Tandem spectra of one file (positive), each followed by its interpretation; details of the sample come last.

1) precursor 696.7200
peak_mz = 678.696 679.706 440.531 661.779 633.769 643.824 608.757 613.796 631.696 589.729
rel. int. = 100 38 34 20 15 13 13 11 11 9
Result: Likely inorganic or metal-containing ion. It comes off at 4130 s.

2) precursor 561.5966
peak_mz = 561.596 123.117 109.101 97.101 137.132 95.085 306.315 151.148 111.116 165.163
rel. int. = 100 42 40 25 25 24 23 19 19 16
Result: Fragments with one fitting formula: 165.163 C12H21+, 151.148 C11H19+, 137.132 C10H17+, 123.117 C9H15+, 111.116 C8H15+, 109.101 C8H13+, 97.101 C7H13+, 95.085 C7H11+. It comes off at 4137 s.

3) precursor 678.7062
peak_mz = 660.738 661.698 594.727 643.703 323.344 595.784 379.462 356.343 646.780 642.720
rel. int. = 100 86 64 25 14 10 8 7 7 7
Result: Likely inorganic or metal-containing ion. It comes off at 4140 s.

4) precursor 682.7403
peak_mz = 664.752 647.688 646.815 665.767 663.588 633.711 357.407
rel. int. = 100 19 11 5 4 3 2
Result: Likely inorganic or metal-containing ion. A better scan would help confirm this. It comes off at 4151 s.

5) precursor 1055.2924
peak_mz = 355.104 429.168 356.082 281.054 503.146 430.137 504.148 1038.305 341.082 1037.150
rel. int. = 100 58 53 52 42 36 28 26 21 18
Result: Likely siloxane background ion. A better scan would help confirm this. It comes off at 4156 s.

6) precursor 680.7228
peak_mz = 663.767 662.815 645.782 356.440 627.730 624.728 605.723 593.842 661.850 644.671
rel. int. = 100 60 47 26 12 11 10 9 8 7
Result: Likely inorganic or metal-containing ion. It comes off at 4158 s.

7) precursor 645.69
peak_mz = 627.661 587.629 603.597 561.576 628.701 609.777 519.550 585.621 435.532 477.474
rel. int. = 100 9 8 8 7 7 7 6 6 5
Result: Likely inorganic or metal-containing ion. It comes off at 4161 s.

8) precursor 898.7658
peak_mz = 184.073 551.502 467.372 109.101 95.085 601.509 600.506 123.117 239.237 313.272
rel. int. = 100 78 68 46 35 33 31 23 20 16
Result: Fragments with one fitting formula: 123.117 C9H15+, 109.101 C8H13+, 95.085 C7H11+. It comes off at 4202 s.

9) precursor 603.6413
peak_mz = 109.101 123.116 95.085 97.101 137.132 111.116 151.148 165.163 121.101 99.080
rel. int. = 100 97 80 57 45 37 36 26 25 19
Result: Fragments with one fitting formula: 165.163 C12H21+, 151.148 C11H19+, 137.132 C10H17+, 123.116 C9H15+, 121.101 C9H13+, 111.116 C8H15+, 109.101 C8H13+, 99.080 C6H11O+, 97.101 C7H13+, 95.085 C7H11+. It comes off at 4209 s.

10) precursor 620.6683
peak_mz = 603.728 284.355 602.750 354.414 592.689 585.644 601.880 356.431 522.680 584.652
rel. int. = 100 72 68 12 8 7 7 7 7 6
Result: Likely inorganic or metal-containing ion. It comes off at 4210 s.

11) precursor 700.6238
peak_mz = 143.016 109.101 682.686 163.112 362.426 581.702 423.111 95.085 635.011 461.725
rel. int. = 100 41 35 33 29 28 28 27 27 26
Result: Fragments with one fitting formula: 163.112 C11H15O+, 109.101 C8H13+, 95.085 C7H11+. It comes off at 4217 s.

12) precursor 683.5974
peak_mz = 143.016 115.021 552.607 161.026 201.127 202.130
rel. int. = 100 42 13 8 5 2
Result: Not annotated. It comes off at 4218 s.

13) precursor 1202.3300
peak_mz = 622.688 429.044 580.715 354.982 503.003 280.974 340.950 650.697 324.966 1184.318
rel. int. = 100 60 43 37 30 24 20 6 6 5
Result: Likely siloxane background ion. A better scan would help confirm this. It comes off at 4228 s.

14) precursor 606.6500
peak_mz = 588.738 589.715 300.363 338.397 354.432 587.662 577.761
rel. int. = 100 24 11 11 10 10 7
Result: Likely inorganic or metal-containing ion. It comes off at 4244 s.

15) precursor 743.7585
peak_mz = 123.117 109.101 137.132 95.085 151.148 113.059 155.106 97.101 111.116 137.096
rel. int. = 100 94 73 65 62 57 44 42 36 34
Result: Fragments with one fitting formula: 155.106 C9H15O2+, 151.148 C11H19+, 137.132 C10H17+, 137.096 C9H13O+, 123.117 C9H15+, 113.059 C6H9O2+, 111.116 C8H15+, 109.101 C8H13+, 97.101 C7H13+, 95.085 C7H11+. It comes off at 4266 s.

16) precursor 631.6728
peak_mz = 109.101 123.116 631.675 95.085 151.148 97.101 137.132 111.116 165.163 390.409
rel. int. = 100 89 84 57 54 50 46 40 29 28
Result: Fragments with one fitting formula: 165.163 C12H21+, 151.148 C11H19+, 137.132 C10H17+, 123.116 C9H15+, 111.116 C8H15+, 109.101 C8H13+, 97.101 C7H13+, 95.085 C7H11+. It comes off at 4277 s.

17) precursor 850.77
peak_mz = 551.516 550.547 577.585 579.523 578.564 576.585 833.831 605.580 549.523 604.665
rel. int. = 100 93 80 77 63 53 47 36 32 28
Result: Best ion formula, uncertain: C53H102NO6+. The selected precursor is its M+2 isotope peak. It comes off at 4282 s.

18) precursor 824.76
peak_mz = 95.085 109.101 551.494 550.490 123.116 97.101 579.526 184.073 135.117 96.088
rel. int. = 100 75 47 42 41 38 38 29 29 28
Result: Best ion formula, uncertain: C51H100NO6+. It comes off at 4284 s.

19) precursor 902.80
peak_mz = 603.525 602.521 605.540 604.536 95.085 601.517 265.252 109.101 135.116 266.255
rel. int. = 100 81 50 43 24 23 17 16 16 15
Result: Fragments with one fitting formula: 135.116 C10H15+, 109.101 C8H13+, 95.085 C7H11+. It comes off at 4292 s.

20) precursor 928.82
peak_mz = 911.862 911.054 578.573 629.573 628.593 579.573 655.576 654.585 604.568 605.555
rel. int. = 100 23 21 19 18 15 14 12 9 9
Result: Best ion formula, uncertain: C59H108NO6+. The selected precursor is its M+2 isotope peak. It comes off at 4311 s.

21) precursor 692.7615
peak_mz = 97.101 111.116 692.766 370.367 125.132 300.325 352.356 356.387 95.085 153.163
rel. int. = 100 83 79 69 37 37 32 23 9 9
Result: Likely inorganic or metal-containing ion. A better scan would help confirm this. It comes off at 4320 s.

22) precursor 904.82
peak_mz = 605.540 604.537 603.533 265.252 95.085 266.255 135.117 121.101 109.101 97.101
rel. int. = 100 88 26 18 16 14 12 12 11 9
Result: Fragments with one fitting formula: 135.117 C10H15+, 121.101 C9H13+, 109.101 C8H13+, 97.101 C7H13+, 95.085 C7H11+. It comes off at 4326 s.

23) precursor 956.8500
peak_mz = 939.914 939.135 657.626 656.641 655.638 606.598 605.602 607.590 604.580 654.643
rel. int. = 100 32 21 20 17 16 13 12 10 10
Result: Best ion formula, uncertain: C61H112NO6+. The selected precursor is its M+2 isotope peak. It comes off at 4349 s.

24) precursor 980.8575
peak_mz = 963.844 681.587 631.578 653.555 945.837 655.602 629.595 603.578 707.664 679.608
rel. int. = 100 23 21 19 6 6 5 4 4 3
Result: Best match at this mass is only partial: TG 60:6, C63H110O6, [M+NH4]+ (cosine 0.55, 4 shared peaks). It comes off at 4352 s.

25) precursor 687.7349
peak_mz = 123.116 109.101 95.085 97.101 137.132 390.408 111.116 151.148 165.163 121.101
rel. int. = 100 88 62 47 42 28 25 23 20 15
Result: Fragments with one fitting formula: 165.163 C12H21+, 151.148 C11H19+, 137.132 C10H17+, 123.116 C9H15+, 121.101 C9H13+, 111.116 C8H15+, 109.101 C8H13+, 97.101 C7H13+, 95.085 C7H11+. It comes off at 4362 s.

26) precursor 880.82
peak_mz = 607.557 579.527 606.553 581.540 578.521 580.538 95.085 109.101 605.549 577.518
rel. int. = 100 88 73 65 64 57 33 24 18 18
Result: Fragments with one fitting formula: 109.101 C8H13+, 95.085 C7H11+. It comes off at 4365 s.

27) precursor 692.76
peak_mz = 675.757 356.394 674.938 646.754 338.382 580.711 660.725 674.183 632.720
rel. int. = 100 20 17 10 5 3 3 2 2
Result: Likely inorganic or metal-containing ion. It comes off at 4384 s.

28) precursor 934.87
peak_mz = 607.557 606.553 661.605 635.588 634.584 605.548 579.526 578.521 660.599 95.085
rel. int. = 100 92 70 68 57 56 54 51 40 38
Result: Fragments with one fitting formula: 95.085 C7H11+. It comes off at 4403 s.

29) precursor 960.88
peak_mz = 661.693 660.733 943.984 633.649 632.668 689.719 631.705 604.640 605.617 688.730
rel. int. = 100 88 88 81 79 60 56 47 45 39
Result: Ion formula C61H116NO6+; adduct and structure open. The selected precursor is its M+2 isotope peak. It comes off at 4405 s.

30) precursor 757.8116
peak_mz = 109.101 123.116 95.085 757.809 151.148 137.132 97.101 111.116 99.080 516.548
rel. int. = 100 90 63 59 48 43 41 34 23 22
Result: Fragments with one fitting formula: 151.148 C11H19+, 137.132 C10H17+, 123.116 C9H15+, 111.116 C8H15+, 109.101 C8H13+, 99.080 C6H11O+, 97.101 C7H13+, 95.085 C7H11+. It comes off at 4426 s.

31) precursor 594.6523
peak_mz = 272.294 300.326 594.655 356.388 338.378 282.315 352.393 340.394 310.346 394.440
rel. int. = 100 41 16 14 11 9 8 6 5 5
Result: Unknown. It comes off at 4446 s.

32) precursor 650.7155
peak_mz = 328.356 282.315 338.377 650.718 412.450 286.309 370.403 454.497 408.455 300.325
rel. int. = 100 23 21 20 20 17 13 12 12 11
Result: Unassigned. It comes off at 4519 s.

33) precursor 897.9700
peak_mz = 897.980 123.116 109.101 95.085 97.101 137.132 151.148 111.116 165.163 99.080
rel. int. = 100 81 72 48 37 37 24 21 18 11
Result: Fragments with one fitting formula: 165.163 C12H21+, 151.148 C11H19+, 137.132 C10H17+, 123.116 C9H15+, 111.116 C8H15+, 109.101 C8H13+, 99.080 C6H11O+, 97.101 C7H13+, 95.085 C7H11+. It comes off at 4556 s.

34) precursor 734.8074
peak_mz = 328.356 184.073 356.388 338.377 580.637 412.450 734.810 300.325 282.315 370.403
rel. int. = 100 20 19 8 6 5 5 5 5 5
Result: No annotation. It comes off at 4616 s.

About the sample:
Sample origin: Homo sapiens
Instrument: LTQ Orbitrap Velos
Preparation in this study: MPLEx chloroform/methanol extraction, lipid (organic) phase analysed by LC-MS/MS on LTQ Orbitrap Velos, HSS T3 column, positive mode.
Treatment: mock infection
Extract: MPLEx chloroform phase (lipids)
Time: 12 h
Material: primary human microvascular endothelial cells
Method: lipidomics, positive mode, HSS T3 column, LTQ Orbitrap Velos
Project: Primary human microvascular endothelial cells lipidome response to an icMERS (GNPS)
